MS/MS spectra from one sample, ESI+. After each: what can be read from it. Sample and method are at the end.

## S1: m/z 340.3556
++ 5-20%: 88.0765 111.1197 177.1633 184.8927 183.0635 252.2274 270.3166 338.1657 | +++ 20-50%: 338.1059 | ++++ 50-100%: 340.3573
Ion formula probably C22H46NO+. A better scan would help confirm this. Retention time: 509 s.

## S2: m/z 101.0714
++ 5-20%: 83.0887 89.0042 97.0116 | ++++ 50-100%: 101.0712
Ion formula probably C4H9N2O+. Retention time: 520 s.

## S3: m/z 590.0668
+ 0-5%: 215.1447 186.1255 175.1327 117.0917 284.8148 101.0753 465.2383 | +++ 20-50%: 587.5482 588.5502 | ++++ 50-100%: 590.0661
Likely inorganic or metal-containing ion. Confidence 0.80. Retention time: 527 s.

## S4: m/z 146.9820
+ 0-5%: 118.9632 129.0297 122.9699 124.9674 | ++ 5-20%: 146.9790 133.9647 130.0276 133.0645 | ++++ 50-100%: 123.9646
Likely inorganic or metal-containing ion. Confidence 0.80. Retention time: 521 s.

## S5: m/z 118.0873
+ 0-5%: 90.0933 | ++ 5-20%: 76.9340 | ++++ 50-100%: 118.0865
Ion formula probably C5H12NO2+. A better scan would help confirm this. Retention time: 508 s.

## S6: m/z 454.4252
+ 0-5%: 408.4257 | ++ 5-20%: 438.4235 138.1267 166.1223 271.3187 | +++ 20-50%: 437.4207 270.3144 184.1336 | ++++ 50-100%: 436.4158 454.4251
Tentatively 10-(octadecylamino)-10-oxodecanoic acid, CCCCCCCCCCCCCCCCCCNC(=O)CCCCCCCCC(=O)O or a related isomer (C28H55NO3, [M+H]+). Class: Fatty Acyls. Confidence 0.66. Retention time: 496 s.
Possible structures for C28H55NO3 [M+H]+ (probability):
  10-(octadecylamino)-10-oxodecanoic acid, CCCCCCCCCCCCCCCCCCNC(=O)CCCCCCCCC(=O)O 66%
  other 34%
Annotated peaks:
  454.4251 = C28H56NO3+ precursor
  436.4158 = C28H54NO2+ (H2O lost)
  270.3144 = C18H40N+
  184.1336 = C10H18NO2+
  166.1223 = C10H16NO+
  138.1267 = C9H16N+

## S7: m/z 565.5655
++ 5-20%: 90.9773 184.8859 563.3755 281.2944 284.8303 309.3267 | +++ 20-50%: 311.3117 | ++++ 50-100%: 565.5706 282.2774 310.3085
Ion formula probably C36H73N2O2+. A better scan would help confirm this. Confidence 0.75. Retention time: 526 s.
Possible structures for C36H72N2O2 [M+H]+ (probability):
  N-[2-(hexadecanoylamino)ethyl]octadecanamide, CCCCCCCCCCCCCCCCCC(=O)NCCNC(=O)CCCCCCCCCCCCCCC 29%
  N-[4-(hexadecanoylamino)butyl]hexadecanamide, CCCCCCCCCCCCCCCC(=O)NCCCCNC(=O)CCCCCCCCCCCCCCC 13%
  other 58%
Annotated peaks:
  565.5706 = C36H73N2O2+ precursor
  310.3085 = C20H40NO+
  309.3267 = C20H41N2+
  282.2774 = C18H36NO+
  281.2944 = C18H37N2+

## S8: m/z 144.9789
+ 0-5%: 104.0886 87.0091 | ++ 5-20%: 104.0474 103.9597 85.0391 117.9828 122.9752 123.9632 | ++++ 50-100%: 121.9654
Likely inorganic or metal-containing ion. Confidence 0.80. Retention time: 503 s.

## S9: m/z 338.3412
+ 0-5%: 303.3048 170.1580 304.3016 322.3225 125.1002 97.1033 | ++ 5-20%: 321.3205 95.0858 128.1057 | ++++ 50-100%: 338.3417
The ion is C22H44NO+. Retention time: 498 s.

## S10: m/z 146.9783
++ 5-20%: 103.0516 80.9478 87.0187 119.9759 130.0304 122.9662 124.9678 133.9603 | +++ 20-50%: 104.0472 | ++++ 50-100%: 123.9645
Likely inorganic or metal-containing ion. Confidence 0.80. Retention time: 508 s.

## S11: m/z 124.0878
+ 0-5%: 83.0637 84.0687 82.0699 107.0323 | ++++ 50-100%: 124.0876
Ion formula probably C6H10N3+. Retention time: 500 s.

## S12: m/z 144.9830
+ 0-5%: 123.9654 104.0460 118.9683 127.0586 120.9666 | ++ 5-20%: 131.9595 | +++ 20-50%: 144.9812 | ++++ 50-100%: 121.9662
Likely inorganic or metal-containing ion. Confidence 0.80. Retention time: 526 s.

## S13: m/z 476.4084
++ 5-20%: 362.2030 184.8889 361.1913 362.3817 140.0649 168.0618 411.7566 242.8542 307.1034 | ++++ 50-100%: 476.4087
The ion is C28H55NNaO3+. Another ion of the same compound would help confirm this. Retention time: 497 s.

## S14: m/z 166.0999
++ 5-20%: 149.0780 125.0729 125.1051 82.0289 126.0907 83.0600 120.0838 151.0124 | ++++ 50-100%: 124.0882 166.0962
Losses from the precursor: C2H2O to 124.0882. Retention time: 511 s.

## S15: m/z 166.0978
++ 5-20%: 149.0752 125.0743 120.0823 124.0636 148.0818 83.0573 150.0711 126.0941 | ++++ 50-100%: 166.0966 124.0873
Ion formula probably C8H12N3O+. A better scan would help confirm this. Confidence 0.77. Retention time: 511 s.
Annotated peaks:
  166.0966 = C8H12N3O+ precursor
  124.0873 = C6H10N3+ (C2H2O lost)

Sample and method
Organism or sample type: Homo sapiens
Instrument: impact
This injection: method: C18 reverse phase, ESI positive, Maxis Impact HD; time: day 18; extract: ethanol-water (9:1); clinical group: healthy; material: feces
Data set: Malawi Legume Study
Accession: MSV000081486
